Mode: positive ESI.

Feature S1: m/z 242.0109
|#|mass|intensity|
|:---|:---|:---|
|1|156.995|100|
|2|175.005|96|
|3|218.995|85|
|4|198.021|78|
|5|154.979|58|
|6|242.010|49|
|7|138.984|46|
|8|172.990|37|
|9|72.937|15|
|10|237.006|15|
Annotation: Probably not a sample metabolite as such: iron adduct ion, FeC8H12NO4+. RT = 0.7 min

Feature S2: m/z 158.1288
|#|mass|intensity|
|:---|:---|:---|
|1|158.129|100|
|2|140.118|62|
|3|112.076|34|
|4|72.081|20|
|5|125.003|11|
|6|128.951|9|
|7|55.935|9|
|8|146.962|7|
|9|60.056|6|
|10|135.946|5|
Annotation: Best ion formula, uncertain: C7H16N3O+. RT = 0.7 min.
Peak formulas, by exact mass: 158.129 C7H16N3O+ (precursor); 140.118 C7H14N3+ (H2O lost); 112.076 C6H10NO+ (CH6N2 lost); 72.081 C4H10N+ (C3H6N2O lost)

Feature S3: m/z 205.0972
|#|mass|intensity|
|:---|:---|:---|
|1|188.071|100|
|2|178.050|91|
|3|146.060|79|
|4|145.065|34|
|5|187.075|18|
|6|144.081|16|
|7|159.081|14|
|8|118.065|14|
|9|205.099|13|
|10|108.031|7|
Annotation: [M+H]+ of C11H12N2O2, probably Tryptophan, NC(Cc1c[nH]c2ccccc12)C(=O)O. Likely class: Indoles and derivatives. RT = 0.8 min.
Possible structures for C11H12N2O2 [M+H]+ (probability): Tryptophan, NC(Cc1c[nH]c2ccccc12)C(=O)O 0.83; other 0.17
Peak formulas, by exact mass: 205.099 C11H13N2O2+ (precursor); 188.071 C11H10NO2+ (NH3 lost); 146.060 C9H8NO+ (C2H5NO lost); 145.065 C10H9O+ (CH4N2O lost); 144.081 C10H10N+ (CH3NO2 lost); 118.065 C8H8N+ from *c1c[nH]c2ccccc12

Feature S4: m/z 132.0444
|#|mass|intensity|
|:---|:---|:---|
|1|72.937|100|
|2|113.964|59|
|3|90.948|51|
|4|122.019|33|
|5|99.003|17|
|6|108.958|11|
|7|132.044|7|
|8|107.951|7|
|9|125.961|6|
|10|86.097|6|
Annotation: Best ion formula, uncertain: C8H6NO+. This ion alone may not settle the call. Much of the strong signal is not assigned to this ion. RT = 0.9 min

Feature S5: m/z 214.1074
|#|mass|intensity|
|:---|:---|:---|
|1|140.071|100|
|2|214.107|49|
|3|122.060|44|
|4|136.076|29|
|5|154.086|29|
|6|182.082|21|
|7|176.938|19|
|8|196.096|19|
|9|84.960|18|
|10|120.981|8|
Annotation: C10H16NO4+; most likely C10H15NO4 as [M+H]+. No structure assigned. RT = 1.0 min.
Peak formulas, by exact mass: 214.107 C10H16NO4+ (precursor); 196.096 C10H14NO3+ (H2O lost); 182.082 C9H12NO3+ (CH4O lost); 154.086 C8H12NO2+ (C2H4O2 lost); 140.071 C7H10NO2+ (C3H6O2 lost); 136.076 C8H10NO+ (C2H6O3 lost); 122.060 C7H8NO+ (C3H8O3 lost)

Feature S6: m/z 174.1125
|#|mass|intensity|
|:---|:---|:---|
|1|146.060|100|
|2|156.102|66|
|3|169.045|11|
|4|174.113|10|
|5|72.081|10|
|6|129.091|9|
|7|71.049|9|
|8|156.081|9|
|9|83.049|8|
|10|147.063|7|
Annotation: Best ion formula, uncertain: C8H16NO3+. RT = 1.0 min

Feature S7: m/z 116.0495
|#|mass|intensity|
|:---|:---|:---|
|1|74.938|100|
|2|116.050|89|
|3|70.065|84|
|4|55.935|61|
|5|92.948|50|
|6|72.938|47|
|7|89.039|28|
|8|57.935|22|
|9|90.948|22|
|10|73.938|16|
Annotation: Best ion formula, uncertain: C8H6N+. May be an in-source fragment. Much of the strong signal is not assigned to this ion. RT = 1.1 min

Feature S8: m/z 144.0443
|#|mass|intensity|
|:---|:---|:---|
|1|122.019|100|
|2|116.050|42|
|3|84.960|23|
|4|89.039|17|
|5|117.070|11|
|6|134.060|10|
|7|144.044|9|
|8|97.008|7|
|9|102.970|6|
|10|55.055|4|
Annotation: The ion is C9H6NO+. RT = 1.1 min

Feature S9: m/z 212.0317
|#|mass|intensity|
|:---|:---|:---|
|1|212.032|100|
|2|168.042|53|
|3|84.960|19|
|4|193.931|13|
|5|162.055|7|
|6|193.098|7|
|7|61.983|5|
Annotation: [M+Na]+ of C10H7NO3, probably Kynurenic acid, O=C(O)c1cc(=O)c2ccccc2[nH]1. This ion alone may not settle the call. RT = 1.1 min.
Peak formulas, by exact mass: 212.032 C10H7NNaO3+ (precursor); 168.042 C9H7NNaO+ (CO2 lost)

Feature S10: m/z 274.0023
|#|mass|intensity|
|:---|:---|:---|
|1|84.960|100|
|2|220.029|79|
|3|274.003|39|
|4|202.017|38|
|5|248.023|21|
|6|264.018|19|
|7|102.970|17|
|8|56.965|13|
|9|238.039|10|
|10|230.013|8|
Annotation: Probably not a sample metabolite as such: calcium adduct ion, CaC11H8NO5+. RT = 1.2 min

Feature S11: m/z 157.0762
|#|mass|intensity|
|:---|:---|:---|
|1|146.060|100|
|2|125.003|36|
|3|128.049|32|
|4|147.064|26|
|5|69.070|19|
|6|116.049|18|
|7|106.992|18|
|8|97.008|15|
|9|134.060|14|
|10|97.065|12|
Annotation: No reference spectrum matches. Formula: undetermined. Fragments with one fitting formula: 128.049 C9H6N+, 116.049 C8H6N+. RT = 1.2 min

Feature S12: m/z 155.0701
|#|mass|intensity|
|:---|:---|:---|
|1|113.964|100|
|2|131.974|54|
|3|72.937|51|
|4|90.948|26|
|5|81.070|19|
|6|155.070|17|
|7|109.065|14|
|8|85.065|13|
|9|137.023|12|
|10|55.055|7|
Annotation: The ion is C8H11O3+. Much of the strong signal is not assigned to this ion. RT = 1.6 min

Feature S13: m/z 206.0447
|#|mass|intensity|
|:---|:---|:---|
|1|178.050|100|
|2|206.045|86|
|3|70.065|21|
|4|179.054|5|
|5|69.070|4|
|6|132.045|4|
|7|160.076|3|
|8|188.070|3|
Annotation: Tentatively xanthurenic acid, O=C(O)c1cc(O)c2cccc(O)c2n1 or a related isomer (C10H7NO4, [M+H]+). Likely class: Quinolines and derivatives. RT = 1.6 min.
Possible structures for C10H7NO4 [M+H]+ (probability): xanthurenic acid, O=C(O)c1cc(O)c2cccc(O)c2n1 0.35; other 0.65
Peak formulas, by exact mass: 206.045 C10H8NO4+ (precursor); 178.050 C9H8NO3+ (CO lost)

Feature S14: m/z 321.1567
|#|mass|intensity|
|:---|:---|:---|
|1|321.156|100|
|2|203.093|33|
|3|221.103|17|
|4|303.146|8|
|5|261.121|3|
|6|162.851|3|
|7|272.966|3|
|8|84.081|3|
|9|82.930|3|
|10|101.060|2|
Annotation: C15H21N4O4+; most likely C15H20N4O4 as [M+H]+. No structure assigned. RT = 2.1 min.
Peak formulas, by exact mass: 321.156 C15H21N4O4+ (precursor); 221.103 C10H13N4O2+ (C5H8O2 lost); 203.093 C10H11N4O+ (C5H10O3 lost); 101.060 C5H9O2+; 84.081 C5H10N+

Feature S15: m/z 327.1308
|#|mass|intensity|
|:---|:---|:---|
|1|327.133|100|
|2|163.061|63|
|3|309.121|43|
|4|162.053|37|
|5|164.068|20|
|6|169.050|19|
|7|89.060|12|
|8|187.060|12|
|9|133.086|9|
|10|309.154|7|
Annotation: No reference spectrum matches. Tentative formulas, best first: C16H20N2NaO4+ (73% of fragment height). Neutral losses: H2O to 309.121. Fragments with one fitting formula: 133.086 C6H13O3+, 89.060 C4H9O2+. Commonly read as 89.060 (polyethylene glycol unit), though other structures fit. RT = 2.2 min

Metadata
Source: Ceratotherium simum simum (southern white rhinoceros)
Instrument: Q Exactive
Preparation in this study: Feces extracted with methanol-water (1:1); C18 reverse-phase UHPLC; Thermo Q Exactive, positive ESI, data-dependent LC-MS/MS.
This injection: material: feces; extract: methanol-water (1:1); latitude and longitude as deposited: 32.88 N, 117.23 W; sex: female; health: healthy; setting: zoo; method: C18 reverse phase, positive ESI, Q Exactive
Dataset: SD Zoo - Rhino fecal samples 2019
MassIVE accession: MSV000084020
